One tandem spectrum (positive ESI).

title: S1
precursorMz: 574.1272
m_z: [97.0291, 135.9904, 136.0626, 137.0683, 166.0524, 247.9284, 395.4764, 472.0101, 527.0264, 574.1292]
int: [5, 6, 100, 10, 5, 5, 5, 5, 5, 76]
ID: Best ion formula, uncertain: C19H25N7O12P+. A better scan would help confirm this. Confidence 0.78. Elutes at 1.2 min.
Fragment ions: 97.0291: C5H5O2+ | 574.1292: precursor
Possible structures for C19H24N7O12P [M+H]+ (probability): Nc1ncnc2c1ncn2C1OC(CO)C(OP(=O)(O)OCC2OC(n3ccc(=O)[nH]c3=O)C(O)C2O)C1O (15%) | Uridylyladenosine, Nc1ncnc2c1ncn2C1OC(COP(=O)(O)OC2C(CO)OC(n3ccc(=O)[nH]c3=O)C2O)C(O)C1O (11%) | Nc1ncnc2c1ncn2C1OC(CC(OP(=O)(O)O)C2OC(n3ccc(=O)[nH]c3=O)C(O)C2O)C(O)C1O (5%) | Nc1ncnc2c1ncn2C1OC(CO)C(O)C1OP(=O)(O)OCC1OC(n2ccc(=O)[nH]c2=O)C(O)C1O (4%) | Nc1ncnc2c1ncn2C1OC(CC2(n3ccc(=O)[nH]c3=O)OC(COP(=O)(O)O)C(O)C2O)C(O)C1O (4%) | none of these (61%)

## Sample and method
Organism or sample type: Mus musculus
Mass spectrometer: maXis
Study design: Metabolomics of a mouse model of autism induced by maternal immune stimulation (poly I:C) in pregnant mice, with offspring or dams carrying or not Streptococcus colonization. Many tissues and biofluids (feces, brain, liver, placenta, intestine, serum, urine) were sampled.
Treatment: poly I:C, no Streptococcus
Material: fetal intestine
Project: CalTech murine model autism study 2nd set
